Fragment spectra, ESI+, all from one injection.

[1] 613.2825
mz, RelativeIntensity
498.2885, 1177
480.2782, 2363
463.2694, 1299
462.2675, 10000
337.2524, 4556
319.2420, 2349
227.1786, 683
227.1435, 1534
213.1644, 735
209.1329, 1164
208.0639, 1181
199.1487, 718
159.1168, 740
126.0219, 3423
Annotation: [M+NH4]+ of C26H45NO10S2; a weak lead is 3-Sulfocholyltaurine, CC(CCC(=O)NCCS(=O)(=O)O)C1CCC2C3C(O)CC4CC(OS(=O)(=O)O)CCC4(C)C3CC(O)C12C or something close to it. (p = 0.52). tR 344 s.
Chance of each structure for C26H45NO10S2 [M+NH4]+: 3-Sulfocholyltaurine, CC(CCC(=O)NCCS(=O)(=O)O)C1CCC2C3C(O)CC4CC(OS(=O)(=O)O)CCC4(C)C3CC(O)C12C 0.28; CC(CCC(=O)NCCS(=O)(=O)O)C1CCC2C3C(OS(=O)(=O)O)CC4CC(O)CCC4(C)C3CC(O)C12C 0.14; CC(CCC(=O)NCCS(=O)(=O)O)C1CCC2C3C(O)CC4CC(O)CCC4(C)C3CC(OS(=O)(=O)O)C12C (in silico) 0.03; not listed 0.55
Peak formulas, by exact mass: 480.2782 C22H42NO10+ (loss of C4H7NS2); 462.2675 C22H40NO9+ (loss of C4H9NOS2); 227.1786 C17H23+; 227.1435 C16H19O+; 213.1644 C16H21+; 208.0639 C7H14NO4S+; 199.1487 C15H19+; 159.1168 C12H15+; 126.0219 C2H8NO3S+

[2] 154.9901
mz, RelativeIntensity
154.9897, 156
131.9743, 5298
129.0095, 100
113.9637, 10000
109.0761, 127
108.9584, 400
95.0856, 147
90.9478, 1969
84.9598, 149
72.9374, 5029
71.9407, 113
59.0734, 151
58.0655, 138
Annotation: Reads as inorganic or metal-containing ion. (p = 0.80). tR 345 s.

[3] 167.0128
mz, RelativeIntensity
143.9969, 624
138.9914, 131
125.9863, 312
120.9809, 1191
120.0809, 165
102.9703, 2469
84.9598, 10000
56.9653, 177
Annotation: Reads as inorganic or metal-containing ion. (p = 0.80). tR 347 s.

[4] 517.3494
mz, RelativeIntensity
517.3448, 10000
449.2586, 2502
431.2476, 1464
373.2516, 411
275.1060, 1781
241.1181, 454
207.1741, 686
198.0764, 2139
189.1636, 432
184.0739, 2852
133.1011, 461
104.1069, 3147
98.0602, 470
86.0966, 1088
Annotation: Small ions: 133.1011 C10H13+, 104.1069 C5H14NO+, 86.0966 C5H12N+. Commonly read as 104.1069 (choline), though other structures fit. No confident formula. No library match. tR 347 s.

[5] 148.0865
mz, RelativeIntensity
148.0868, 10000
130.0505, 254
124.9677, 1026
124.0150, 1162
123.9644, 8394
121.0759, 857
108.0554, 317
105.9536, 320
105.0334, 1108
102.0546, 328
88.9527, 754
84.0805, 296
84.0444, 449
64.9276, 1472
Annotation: Tentative composition C8H10N3+. This scan alone may not settle the call. tR 351 s.

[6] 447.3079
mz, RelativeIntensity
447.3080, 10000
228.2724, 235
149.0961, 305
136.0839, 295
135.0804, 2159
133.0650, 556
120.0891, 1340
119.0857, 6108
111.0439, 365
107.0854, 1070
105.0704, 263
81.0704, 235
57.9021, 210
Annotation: Small ions: 119.0857 C9H11+, 107.0854 C8H11+. Candidate ion formulas, none certain: C22H43N2O7+ 0.08. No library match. tR 352 s.

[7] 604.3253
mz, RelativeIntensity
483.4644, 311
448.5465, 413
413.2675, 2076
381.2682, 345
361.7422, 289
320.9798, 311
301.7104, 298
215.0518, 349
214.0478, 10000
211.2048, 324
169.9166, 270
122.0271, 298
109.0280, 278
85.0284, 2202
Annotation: Tentative composition C34H47NNaO7+. (p = 0.64). tR 352 s.
Chance of each structure for C34H47NO7 [M+Na]+: CC(CCC(=O)O)C1CCC2C3C(O)CC4CC(OC(=O)CC5C(=O)Nc6ccccc65)CCC4(C)C3CC(O)C12C (in silico) 0.23; not listed 0.77
Peak formulas, by exact mass: 214.0478 C10H9NNaO3+; 85.0284 C4H5O2+

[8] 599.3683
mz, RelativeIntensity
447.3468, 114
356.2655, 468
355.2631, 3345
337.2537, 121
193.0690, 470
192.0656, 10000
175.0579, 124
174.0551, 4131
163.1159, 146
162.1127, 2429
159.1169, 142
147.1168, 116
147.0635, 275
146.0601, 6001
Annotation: Tentative composition C34H51N2O7+. (p = 0.66). tR 352 s.
Chance of each structure for C34H47NO7 [M+NH4]+: CC(CCC(=O)O)C1CCC2C3C(O)CC4CC(OC(=O)CC5C(=O)Nc6ccccc65)CCC4(C)C3CC(O)C12C (in silico) 0.21; not listed 0.79
Peak formulas, by exact mass: 355.2631 C24H35O2+; 192.0656 C10H10NO3+; 174.0551 C10H8NO2+; 162.1127 C7H16NO3+; 146.0601 C9H8NO+

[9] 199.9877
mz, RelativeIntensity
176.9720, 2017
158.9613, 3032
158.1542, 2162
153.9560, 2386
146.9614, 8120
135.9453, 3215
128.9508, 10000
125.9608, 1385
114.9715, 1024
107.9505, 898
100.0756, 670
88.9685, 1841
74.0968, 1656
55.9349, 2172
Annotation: Reads as inorganic or metal-containing ion. (p = 0.80). tR 355 s.

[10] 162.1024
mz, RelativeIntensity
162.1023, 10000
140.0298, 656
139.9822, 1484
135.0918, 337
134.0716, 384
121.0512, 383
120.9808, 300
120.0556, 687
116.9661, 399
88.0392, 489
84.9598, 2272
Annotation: Reads as inorganic or metal-containing ion. This scan alone may not settle the call. (p = 0.78). tR 355 s.

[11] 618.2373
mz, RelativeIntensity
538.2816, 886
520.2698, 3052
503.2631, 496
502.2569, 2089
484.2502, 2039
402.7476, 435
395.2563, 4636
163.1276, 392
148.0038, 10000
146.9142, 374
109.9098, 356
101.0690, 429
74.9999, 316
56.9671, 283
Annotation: [M+Na]+ of C26H45NO10S2; a weak lead is 3-Sulfocholyltaurine, CC(CCC(=O)NCCS(=O)(=O)O)C1CCC2C3C(O)CC4CC(OS(=O)(=O)O)CCC4(C)C3CC(O)C12C or something close to it. (p = 0.51). tR 356 s.
Chance of each structure for C26H45NO10S2 [M+Na]+: 3-Sulfocholyltaurine, CC(CCC(=O)NCCS(=O)(=O)O)C1CCC2C3C(O)CC4CC(OS(=O)(=O)O)CCC4(C)C3CC(O)C12C 0.14; CC(CCC(=O)NCCS(=O)(=O)O)C1CCC2C3C(OS(=O)(=O)O)CC4CC(O)CCC4(C)C3CC(O)C12C 0.09; CC(CCC(=O)NCCS(=O)(=O)O)C1CCC2C3C(OS(=O)(=O)O)C(O)C4CC(O)CCC4(C)C3CCC12C 0.07; not listed 0.70
Peak formulas, by exact mass: 538.2816 C26H45NNaO7S+ (loss of SO3); 520.2698 C26H43NNaO6S+ (loss of H2O4S)

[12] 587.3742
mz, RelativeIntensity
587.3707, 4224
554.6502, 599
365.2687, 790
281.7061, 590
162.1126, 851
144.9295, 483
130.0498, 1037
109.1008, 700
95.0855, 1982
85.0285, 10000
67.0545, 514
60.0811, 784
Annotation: Small ions: 130.0498 C5H8NO3+, 109.1008 C8H13+, 95.0855 C7H11+, 85.0285 C4H5O2+, 67.0545 C5H7+, 60.0811 C3H10N+. Commonly read as 85.0285 (the acylcarnitine marker), though other structures fit. No confident formula. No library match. tR 356 s.

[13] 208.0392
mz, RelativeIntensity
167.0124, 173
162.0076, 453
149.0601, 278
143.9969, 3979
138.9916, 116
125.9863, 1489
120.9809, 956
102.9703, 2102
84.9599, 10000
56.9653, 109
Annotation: Likely calcium adduct ion: CaC7H10N3O2+. (p = 0.80). tR 356 s.

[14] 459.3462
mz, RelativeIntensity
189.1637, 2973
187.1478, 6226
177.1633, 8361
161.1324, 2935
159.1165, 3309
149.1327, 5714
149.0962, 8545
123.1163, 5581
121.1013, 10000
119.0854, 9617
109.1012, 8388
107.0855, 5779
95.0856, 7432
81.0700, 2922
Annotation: Small ions: 161.1324 C12H17+, 159.1165 C12H15+, 149.1327 C11H17+, 123.1163 C9H15+, 121.1013 C9H13+, 119.0854 C9H11+, 109.1012 C8H13+, 107.0855 C8H11+, 95.0856 C7H11+, 81.0700 C6H9+. No confident formula. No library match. tR 357 s.

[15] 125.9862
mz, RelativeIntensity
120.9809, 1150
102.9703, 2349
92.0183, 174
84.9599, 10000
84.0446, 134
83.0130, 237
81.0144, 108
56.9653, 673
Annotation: Likely calcium adduct ion: CaC3H4NO2+. (p = 0.65). tR 357 s.

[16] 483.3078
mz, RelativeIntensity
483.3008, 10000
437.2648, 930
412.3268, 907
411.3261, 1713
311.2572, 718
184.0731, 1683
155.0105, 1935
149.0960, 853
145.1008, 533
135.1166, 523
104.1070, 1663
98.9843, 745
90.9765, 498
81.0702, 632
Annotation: Mass differences fit C2H6O to 437.2648. Small ions: 145.1008 C11H13+, 135.1166 C10H15+, 104.1070 C5H14NO+, 81.0702 C6H9+. Commonly read as 104.1070 (choline), though other structures fit. No confident formula. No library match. tR 358 s.

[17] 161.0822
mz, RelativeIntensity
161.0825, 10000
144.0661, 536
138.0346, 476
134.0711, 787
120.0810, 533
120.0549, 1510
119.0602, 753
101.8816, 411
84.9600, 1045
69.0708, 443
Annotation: Composition C8H9N4+; not identified further. tR 359 s.

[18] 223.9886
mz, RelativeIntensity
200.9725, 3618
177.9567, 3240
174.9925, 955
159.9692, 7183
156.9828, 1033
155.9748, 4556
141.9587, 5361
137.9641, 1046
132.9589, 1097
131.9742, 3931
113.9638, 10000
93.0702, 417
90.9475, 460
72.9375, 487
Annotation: Reads as inorganic or metal-containing ion. (p = 0.80). tR 359 s.

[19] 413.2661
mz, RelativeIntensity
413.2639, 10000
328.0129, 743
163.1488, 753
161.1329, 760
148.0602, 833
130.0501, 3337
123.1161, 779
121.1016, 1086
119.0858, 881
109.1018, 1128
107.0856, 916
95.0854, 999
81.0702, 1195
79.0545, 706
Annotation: Composition C24H38NaO4+; not identified further. This ion alone may not settle the call. (p = 0.98). tR 359 s.
Peak formulas, by exact mass: 413.2639 C24H38NaO4+ (precursor); 163.1488 C12H19+; 161.1329 C12H17+; 123.1161 C9H15+; 121.1016 C9H13+; 119.0858 C9H11+; 109.1018 C8H13+; 107.0856 C8H11+; 95.0854 C7H11+; 81.0702 C6H9+; 79.0545 C6H7+

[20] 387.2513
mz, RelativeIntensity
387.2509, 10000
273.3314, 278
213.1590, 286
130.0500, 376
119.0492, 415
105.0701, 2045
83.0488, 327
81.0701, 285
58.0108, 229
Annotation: Tentative composition C24H35O4+. This scan alone may not settle the call. (p = 0.87). tR 359 s.
Peak formulas, by exact mass: 387.2509 C24H35O4+ (precursor); 119.0492 C8H7O+; 105.0701 C8H9+; 83.0488 C5H7O+; 81.0701 C6H9+

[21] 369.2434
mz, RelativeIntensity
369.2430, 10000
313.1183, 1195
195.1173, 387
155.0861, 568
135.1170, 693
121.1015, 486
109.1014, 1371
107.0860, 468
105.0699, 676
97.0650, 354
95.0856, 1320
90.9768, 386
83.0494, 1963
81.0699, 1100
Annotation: Tentative composition C24H33O3+. (p = 0.69). tR 360 s.
Peak formulas, by exact mass: 369.2430 C24H33O3+ (precursor); 195.1173 C15H15+ (loss of C9H18O3); 155.0861 C12H11+; 135.1170 C10H15+; 121.1015 C9H13+; 109.1014 C8H13+; 107.0860 C8H11+; 105.0699 C8H9+; 97.0650 C6H9O+; 95.0856 C7H11+; 83.0494 C5H7O+; 81.0699 C6H9+

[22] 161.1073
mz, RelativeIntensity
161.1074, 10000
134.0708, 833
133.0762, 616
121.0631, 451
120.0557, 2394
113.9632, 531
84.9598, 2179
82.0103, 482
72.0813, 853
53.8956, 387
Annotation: Mass differences fit C2H4 to 133.0762. Small ions: 133.0762 C8H9N2+, 72.0813 C4H10N+. No confident formula. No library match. tR 361 s.

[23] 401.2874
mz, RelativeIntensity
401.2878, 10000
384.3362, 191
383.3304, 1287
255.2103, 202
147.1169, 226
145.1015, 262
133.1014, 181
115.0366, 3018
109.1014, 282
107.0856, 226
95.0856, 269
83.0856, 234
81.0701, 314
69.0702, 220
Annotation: C20H42NaO6+; most likely C20H42O6 as [M+Na]+. No structure assigned. This scan alone may not settle the call. (p = 0.80). tR 361 s.
Peak formulas, by exact mass: 401.2878 C20H42NaO6+ (precursor); 147.1169 C11H15+; 145.1015 C11H13+; 133.1014 C10H13+; 115.0366 C3H8NaO3+; 109.1014 C8H13+; 107.0856 C8H11+; 95.0856 C7H11+; 83.0856 C6H11+; 81.0701 C6H9+; 69.0702 C5H9+

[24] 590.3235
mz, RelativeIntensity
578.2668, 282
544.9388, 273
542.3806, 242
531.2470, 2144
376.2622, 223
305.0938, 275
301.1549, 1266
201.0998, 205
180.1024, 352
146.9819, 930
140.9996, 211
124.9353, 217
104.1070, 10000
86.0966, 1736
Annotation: Tentatively the lipid LPC 22:6 (C30H50NO7P, [M+Na]+). (p = 0.59). tR 361 s.
Peak formulas, by exact mass: 531.2470 C27H41NaO7P+ (loss of C3H9N); 146.9819 C2H5NaO4P+; 104.1070 C5H14NO+; 86.0966 C5H12N+

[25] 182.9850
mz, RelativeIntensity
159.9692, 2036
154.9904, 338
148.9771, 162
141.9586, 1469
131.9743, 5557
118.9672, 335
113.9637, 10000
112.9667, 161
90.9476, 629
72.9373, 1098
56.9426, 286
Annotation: Reads as inorganic or metal-containing ion. (p = 0.80). tR 362 s.

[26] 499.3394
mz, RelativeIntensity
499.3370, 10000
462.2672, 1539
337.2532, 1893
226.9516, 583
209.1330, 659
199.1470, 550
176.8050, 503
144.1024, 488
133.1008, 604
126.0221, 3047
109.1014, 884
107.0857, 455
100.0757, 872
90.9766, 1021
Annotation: Small ions: 144.1024 C7H14NO2+, 133.1008 C10H13+, 109.1014 C8H13+, 107.0857 C8H11+. No confident formula. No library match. tR 362 s.

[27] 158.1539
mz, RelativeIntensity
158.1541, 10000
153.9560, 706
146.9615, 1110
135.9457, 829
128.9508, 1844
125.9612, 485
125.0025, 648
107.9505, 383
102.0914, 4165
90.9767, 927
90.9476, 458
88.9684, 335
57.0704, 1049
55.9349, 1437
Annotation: C9H20NO+; most likely C9H19NO as [M+H]+. No structure assigned. tR 362 s.

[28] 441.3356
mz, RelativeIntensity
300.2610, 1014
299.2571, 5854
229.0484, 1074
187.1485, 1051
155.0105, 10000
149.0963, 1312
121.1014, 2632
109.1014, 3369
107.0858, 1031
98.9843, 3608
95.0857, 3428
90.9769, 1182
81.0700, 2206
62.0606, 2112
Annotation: Tentative composition C29H45O3+. (p = 0.69). tR 363 s.
Peak formulas, by exact mass: 299.2571 C18H35O3+ (loss of C11H10); 187.1485 C14H19+; 149.0963 C10H13O+; 121.1014 C9H13+; 109.1014 C8H13+; 107.0858 C8H11+; 95.0857 C7H11+; 81.0700 C6H9+

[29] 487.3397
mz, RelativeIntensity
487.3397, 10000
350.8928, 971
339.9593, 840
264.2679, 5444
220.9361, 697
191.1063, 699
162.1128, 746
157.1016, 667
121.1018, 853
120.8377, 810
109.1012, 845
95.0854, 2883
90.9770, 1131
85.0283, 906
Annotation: Tentative composition C30H47O5+. This scan alone may not settle the call. tR 363 s.
